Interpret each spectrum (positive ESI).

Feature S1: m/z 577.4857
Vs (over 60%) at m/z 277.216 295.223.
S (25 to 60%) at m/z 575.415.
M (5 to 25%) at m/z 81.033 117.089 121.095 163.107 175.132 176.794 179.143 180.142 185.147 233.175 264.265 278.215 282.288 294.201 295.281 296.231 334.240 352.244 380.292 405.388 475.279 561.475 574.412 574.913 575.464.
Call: Best ion formula, uncertain: C36H65O5+. This scan alone may not settle the call. Much of the strong signal is not assigned to this ion. RT = 9.1 min

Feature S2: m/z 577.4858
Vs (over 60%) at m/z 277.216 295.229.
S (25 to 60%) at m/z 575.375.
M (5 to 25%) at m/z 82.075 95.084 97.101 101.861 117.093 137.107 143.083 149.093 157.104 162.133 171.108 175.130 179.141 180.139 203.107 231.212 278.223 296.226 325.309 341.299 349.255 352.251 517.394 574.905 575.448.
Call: Ion formula C36H65O5+; adduct and structure open. This scan alone may not settle the call. RT = 9.1 min

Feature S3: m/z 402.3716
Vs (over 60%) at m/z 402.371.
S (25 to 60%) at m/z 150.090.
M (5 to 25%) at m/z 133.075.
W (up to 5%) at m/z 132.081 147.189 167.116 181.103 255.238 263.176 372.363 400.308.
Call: Best ion formula, uncertain: C27H48NO+. Confidence 0.68. RT = 9.1 min.
Possible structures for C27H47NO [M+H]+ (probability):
  N-ethyl-N-octadecylbenzamide, CCCCCCCCCCCCCCCCCCN(CC)C(=O)c1ccccc1 0.15
  N-octadecyl-3-phenylpropanamide, CCCCCCCCCCCCCCCCCCNC(=O)CCc1ccccc1 0.06
  other 0.79

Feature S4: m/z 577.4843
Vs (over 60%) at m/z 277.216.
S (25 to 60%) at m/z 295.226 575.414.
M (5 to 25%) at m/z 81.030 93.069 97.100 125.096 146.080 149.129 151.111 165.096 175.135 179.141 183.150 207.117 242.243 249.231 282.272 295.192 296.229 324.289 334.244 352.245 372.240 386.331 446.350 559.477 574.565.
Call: Best ion formula, uncertain: C36H65O5+. Confidence 0.86. RT = 9.1 min

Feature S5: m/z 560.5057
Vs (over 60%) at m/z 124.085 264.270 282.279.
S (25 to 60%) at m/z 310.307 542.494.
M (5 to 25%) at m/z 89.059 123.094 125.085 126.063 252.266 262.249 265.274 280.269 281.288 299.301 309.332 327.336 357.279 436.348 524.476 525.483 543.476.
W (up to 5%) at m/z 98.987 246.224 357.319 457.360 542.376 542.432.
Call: A weak lead: Cer 36:4;O2, C36H65NO3, [M+H]+. This scan alone may not settle the call. Confidence 0.67. RT = 9.1 min

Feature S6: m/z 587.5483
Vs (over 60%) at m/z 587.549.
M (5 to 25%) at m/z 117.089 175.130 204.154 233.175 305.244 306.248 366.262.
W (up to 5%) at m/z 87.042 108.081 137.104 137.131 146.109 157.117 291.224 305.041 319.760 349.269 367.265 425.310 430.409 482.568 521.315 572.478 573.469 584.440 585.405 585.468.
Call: Best ion formula, uncertain: C36H72N2NaO2+. This ion alone may not settle the call. RT = 9.1 min

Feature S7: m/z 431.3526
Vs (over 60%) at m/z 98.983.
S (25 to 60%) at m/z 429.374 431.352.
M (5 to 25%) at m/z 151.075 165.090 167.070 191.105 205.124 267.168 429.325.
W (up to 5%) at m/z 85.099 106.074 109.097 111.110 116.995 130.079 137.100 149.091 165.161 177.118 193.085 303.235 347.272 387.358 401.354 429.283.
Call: Best ion formula, uncertain: C28H47O3+. This scan alone may not settle the call. Much of the strong signal is not assigned to this ion. RT = 9.2 min

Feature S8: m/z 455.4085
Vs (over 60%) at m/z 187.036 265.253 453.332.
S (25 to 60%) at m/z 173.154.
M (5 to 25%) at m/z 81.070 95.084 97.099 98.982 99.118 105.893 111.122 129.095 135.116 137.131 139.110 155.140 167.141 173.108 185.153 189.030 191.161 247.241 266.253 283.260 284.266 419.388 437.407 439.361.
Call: Ion C28H55O4+, likely [M+H]+ of C28H54O4; structure open. Much of the strong signal is not assigned to this ion. RT = 9.2 min

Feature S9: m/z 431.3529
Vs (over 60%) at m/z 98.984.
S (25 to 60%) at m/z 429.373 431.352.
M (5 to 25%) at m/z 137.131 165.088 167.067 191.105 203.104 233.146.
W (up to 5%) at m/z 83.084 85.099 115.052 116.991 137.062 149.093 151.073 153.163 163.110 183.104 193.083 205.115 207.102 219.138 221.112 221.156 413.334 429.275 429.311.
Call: Best ion formula, uncertain: C28H47O3+. This scan alone may not settle the call. Much of the strong signal is not assigned to this ion. RT = 9.2 min

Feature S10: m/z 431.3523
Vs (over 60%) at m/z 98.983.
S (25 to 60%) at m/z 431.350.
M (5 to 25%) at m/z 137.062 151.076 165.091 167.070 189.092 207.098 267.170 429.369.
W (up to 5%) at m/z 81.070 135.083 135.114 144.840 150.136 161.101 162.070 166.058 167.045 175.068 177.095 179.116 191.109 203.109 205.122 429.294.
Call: Best ion formula, uncertain: C28H47O3+. This scan alone may not settle the call. Much of the strong signal is not assigned to this ion. RT = 9.2 min

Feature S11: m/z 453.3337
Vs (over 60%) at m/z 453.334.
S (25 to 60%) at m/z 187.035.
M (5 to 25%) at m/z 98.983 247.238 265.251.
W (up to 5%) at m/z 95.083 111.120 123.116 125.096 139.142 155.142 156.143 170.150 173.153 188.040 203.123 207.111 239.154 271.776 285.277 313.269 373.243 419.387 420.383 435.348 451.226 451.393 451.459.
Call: Best ion formula, uncertain: C30H45O3+. This scan alone may not settle the call. RT = 9.2 min

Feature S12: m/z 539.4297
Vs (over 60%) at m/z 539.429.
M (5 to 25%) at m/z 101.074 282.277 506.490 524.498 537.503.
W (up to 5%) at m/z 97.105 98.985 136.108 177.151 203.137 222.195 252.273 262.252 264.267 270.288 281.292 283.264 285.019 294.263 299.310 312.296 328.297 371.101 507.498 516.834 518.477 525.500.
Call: Best ion formula, uncertain: C30H60NaO6+. This ion alone may not settle the call. RT = 9.2 min

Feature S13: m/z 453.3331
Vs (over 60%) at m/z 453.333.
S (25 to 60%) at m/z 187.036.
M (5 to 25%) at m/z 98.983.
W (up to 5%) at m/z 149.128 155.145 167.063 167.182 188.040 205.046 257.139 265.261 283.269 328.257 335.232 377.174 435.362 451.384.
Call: Best ion formula, uncertain: C30H45O3+. This scan alone may not settle the call. RT = 9.2 min

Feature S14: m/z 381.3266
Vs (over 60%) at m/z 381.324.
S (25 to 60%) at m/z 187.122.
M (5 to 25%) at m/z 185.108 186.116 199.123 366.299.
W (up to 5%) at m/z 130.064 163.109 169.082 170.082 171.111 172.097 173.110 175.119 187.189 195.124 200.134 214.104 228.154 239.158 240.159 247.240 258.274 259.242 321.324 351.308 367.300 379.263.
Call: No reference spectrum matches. Candidate ion formulas, none certain: C26H41N2+ 0.22. RT = 9.2 min

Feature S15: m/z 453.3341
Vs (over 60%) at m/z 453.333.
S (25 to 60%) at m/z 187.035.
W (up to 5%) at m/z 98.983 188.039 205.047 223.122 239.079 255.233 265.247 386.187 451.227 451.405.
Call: Ion formula C30H45O3+; adduct and structure open. This scan alone may not settle the call. RT = 9.2 min

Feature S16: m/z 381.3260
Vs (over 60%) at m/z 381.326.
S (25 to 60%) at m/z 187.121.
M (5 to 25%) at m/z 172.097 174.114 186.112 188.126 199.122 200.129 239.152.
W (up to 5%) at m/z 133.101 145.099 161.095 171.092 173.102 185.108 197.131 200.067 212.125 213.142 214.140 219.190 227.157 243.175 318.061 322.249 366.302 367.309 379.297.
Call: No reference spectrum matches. No confident formula. Small ions: 172.097 C8H14NO3+, 133.101 C10H13+. RT = 9.2 min

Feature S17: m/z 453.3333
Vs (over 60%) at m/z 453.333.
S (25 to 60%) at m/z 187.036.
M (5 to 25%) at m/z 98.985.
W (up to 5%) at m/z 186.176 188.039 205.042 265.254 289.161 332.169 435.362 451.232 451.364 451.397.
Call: Best ion formula, uncertain: C30H45O3+. This scan alone may not settle the call. RT = 9.3 min

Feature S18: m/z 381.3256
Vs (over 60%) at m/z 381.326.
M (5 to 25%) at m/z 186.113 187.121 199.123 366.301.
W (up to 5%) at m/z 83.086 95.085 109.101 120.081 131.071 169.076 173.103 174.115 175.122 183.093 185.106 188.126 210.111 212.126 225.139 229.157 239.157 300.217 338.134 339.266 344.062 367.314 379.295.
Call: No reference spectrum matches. No confident formula. Small ions: 120.081 C8H10N+, 109.101 C8H13+, 95.085 C7H11+. RT = 9.3 min

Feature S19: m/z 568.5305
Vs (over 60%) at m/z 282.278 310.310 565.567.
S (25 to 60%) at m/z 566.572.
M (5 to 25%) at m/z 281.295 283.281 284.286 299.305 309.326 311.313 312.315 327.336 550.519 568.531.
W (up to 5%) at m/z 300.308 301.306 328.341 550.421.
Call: Ion C35H70NO4+, likely [M+H]+ of C35H69NO4; structure open. RT = 9.3 min

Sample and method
Sample origin: Homo sapiens
Mass spectrometer: maXis
Study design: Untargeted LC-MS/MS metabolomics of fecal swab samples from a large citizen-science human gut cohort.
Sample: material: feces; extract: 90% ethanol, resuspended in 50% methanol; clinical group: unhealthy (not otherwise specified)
Project: AmericanGut3K dataset
